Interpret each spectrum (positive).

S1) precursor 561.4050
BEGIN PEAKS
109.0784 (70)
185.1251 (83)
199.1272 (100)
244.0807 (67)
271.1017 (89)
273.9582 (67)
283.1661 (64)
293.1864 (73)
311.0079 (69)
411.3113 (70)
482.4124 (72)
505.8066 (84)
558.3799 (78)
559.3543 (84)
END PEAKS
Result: Ion formula probably C28H58NaO9+. This ion alone may not settle the call. RT = 6.7 min

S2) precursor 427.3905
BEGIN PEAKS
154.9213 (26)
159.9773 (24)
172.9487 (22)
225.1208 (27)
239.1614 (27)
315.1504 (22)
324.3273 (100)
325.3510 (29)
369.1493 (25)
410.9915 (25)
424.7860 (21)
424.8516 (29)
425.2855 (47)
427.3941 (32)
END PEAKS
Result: Ion formula C25H51N2O3+; adduct and structure open. A better scan would help confirm this. Much of the strong signal is not assigned to this ion. RT = 6.4 min

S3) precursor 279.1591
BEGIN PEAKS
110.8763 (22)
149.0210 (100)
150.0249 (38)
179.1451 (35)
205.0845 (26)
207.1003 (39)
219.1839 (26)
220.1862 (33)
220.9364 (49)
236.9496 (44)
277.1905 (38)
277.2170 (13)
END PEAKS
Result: Ion formula C16H23O4+; adduct and structure open. A better scan would help confirm this. Much of the strong signal is not assigned to this ion. RT = 6.4 min

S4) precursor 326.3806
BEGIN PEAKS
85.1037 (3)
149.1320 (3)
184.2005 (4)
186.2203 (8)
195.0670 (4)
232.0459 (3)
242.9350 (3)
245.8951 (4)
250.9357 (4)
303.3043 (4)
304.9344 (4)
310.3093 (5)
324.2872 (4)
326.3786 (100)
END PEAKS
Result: Ion formula C22H48N+; adduct and structure open. RT = 6.6 min

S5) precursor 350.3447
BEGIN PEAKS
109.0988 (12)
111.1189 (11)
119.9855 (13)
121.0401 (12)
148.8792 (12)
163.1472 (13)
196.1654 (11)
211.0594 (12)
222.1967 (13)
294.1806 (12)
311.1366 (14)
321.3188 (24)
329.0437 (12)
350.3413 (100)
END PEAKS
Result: Ion formula probably C23H44NO+. A better scan would help confirm this. RT = 6.4 min

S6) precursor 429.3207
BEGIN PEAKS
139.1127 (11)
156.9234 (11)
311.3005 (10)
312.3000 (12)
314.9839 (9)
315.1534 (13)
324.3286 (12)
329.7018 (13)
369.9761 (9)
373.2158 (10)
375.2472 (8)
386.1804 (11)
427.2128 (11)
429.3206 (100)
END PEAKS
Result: Ion formula probably C22H46NaO6+. This ion alone may not settle the call. RT = 6.7 min

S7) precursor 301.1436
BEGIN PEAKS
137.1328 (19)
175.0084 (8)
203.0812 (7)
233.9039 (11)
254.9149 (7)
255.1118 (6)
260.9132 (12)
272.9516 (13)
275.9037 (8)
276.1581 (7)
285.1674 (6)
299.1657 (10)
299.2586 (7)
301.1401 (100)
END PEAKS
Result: Ion formula probably C16H22NaO4+. A better scan would help confirm this. RT = 6.4 min

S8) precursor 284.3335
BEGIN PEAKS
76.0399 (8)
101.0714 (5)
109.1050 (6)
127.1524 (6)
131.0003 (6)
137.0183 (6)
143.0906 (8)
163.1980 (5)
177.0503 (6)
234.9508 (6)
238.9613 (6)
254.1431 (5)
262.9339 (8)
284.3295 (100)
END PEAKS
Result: Ion formula probably C19H42N+. RT = 6.4 min

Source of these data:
Organism or sample type: Homo sapiens
Instrument: maXis
Study design: Skin molecules were sampled by swabbing the hands of volunteers and their mobile phones to test whether traces of a person can be detected on objects. Runs cover several hand samples per volunteer plus one phone sample.
Clinical group: healthy
Extract: ethanol-water (1:1)
Method: C18 reverse phase, ESI positive, maXis
Material: hand skin swab
Data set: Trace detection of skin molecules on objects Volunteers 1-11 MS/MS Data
Tags: proteomics
